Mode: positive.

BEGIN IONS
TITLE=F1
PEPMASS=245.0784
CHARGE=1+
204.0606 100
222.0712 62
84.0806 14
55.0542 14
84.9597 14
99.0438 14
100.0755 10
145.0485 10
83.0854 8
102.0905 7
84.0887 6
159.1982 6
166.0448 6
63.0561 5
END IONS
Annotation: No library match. Formula: undetermined. Small ions: 100.0755 C5H10NO+, 99.0438 C5H7O2+, 84.0806 C5H10N+, 83.0854 C6H11+, 55.0542 C4H7+. RT 279 s.

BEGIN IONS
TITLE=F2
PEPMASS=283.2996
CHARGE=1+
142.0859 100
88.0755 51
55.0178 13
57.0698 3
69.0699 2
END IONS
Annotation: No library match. Formula: undetermined. Small ions: 55.0178 C3H3O+. RT 283 s.

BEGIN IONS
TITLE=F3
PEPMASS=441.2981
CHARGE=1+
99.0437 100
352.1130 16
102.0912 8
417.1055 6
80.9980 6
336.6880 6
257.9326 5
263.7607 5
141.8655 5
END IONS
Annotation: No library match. Formula: undetermined. Small ions: 102.0912 C5H12NO+, 99.0437 C5H7O2+. RT 284 s.

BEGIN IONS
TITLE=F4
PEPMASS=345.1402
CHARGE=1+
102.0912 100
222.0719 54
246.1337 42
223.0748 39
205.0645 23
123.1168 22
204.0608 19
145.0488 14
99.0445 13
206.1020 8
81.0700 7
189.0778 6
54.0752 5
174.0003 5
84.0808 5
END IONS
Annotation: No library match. Ranked ion formulas (unconfirmed): C13H21N4O7+, score 0.33. Small ions: 123.1168 C9H15+, 102.0912 C5H12NO+, 84.0808 C5H10N+, 81.0700 C6H9+. RT 318 s.

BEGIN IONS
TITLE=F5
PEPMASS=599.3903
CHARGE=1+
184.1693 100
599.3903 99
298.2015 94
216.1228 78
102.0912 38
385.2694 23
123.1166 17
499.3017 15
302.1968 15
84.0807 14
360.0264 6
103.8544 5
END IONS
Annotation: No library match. Ranked ion formulas (unconfirmed): C31H55N2O9+, score 0.50. If C31H55N2O9+: peaks explained: 499.3017 C25H43N2O8+, 385.2694 C20H37N2O5+, 298.2015 C16H28NO4+, 216.1228 C10H18NO4+, 184.1693 C11H22NO+, 123.1166 C9H15+, 102.0912 C5H12NO+, 84.0807 C5H10N+. RT 318 s.

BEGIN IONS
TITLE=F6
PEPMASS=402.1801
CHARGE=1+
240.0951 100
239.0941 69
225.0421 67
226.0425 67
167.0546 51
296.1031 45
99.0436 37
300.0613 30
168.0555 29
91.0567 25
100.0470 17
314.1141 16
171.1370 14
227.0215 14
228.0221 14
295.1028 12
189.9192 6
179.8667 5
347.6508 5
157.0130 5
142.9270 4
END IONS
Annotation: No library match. Formula: undetermined. Small ions: 168.0555 C10H6N3+, 157.0130 C6H5O5+, 99.0436 C5H7O2+. RT 320 s.

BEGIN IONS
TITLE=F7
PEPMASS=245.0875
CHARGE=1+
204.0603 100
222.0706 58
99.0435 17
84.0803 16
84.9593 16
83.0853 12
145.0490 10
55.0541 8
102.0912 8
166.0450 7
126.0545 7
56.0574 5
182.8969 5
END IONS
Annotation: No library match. Formula: undetermined. Small ions: 126.0545 C6H8NO2+, 99.0435 C5H7O2+, 84.0803 C5H10N+, 83.0853 C6H11+, 55.0541 C4H7+. Possible markers: 84.0803 (lysine or pipecolate immonium). RT 323 s.

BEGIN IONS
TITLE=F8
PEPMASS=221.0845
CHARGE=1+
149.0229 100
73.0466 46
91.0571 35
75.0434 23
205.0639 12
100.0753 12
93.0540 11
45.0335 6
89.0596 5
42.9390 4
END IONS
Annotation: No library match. Formula: undetermined. Small ions: 93.0540 C3H9O3+, 75.0434 C3H7O2+, 45.0335 C2H5O+. RT 331 s.

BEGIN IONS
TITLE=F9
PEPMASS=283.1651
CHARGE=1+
142.0859 100 C7H12NO2+
88.0755 53 C4H10NO+
55.0178 14 C3H3O+
END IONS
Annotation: Ion formula probably C14H23N2O4+. Confidence 0.74. RT 340 s.

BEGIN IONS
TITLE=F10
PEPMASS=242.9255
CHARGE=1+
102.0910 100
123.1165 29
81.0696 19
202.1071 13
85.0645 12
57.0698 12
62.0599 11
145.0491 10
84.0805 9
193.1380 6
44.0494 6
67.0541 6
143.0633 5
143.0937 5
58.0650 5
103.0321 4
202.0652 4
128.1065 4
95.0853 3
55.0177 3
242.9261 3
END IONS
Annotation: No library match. Formula: undetermined. RT 348 s.

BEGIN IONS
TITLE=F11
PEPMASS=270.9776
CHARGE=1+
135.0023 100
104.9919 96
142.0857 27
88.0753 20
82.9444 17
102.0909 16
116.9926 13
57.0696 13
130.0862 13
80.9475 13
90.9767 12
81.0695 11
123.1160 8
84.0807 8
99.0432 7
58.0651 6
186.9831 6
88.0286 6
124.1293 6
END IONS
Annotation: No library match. Formula: undetermined. Small ions: 58.0651 C3H8N+, 57.0696 C4H9+. RT 363 s.

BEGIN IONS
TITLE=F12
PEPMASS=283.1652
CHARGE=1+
142.0860 100 C7H12NO2+
88.0755 51 C4H10NO+
55.0178 14 C3H3O+
END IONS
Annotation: Ion formula probably C14H23N2O4+. Confidence 0.74. RT 364 s.

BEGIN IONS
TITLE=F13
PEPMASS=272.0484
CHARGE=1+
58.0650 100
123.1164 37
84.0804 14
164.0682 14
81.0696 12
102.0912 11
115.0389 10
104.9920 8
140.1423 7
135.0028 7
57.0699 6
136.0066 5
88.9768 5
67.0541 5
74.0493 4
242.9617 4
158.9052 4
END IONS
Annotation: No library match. Formula: undetermined. Small ions: 58.0650 C3H8N+, 57.0699 C4H9+. RT 379 s.

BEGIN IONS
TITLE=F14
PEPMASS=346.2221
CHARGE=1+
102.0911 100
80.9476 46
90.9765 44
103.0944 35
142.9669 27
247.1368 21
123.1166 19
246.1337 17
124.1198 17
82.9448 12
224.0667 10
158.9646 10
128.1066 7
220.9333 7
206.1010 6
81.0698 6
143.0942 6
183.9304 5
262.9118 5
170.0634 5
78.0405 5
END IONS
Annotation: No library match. Formula: undetermined. Small ions: 128.1066 C7H14NO+, 123.1166 C9H15+, 102.0911 C5H12NO+, 81.0698 C6H9+. RT 388 s.

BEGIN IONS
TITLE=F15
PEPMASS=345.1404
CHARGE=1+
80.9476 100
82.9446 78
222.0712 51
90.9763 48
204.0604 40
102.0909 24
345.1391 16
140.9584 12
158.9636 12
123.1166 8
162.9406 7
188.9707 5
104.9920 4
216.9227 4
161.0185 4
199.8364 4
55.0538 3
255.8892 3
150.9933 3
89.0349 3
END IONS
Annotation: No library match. Formula: undetermined. Small ions: 123.1166 C9H15+, 102.0909 C5H12NO+. RT 393 s.

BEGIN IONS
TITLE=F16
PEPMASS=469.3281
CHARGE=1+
102.0909 100 C5H12NO+
469.3281 52 precursor
123.1162 15 C9H15+
184.1694 9 C11H22NO+
168.1740 6 C11H22N+
369.2398 6
128.1059 5 C7H14NO+
86.0965 5 C5H12N+
168.1384 4 C10H18NO+
318.7156 4
302.1952 4
336.6575 4
339.7554 3
228.8515 3
110.0743 3
END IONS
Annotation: Ion formula probably C25H45N2O6+. Confidence 0.52. RT 398 s.

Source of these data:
Source: Homo sapiens
Instrument: Orbitrap Eclipse
Material: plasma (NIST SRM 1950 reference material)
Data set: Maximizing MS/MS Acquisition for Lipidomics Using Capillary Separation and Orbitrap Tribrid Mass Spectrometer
Tags: lipidomics, nanoLC, tribrid instrument
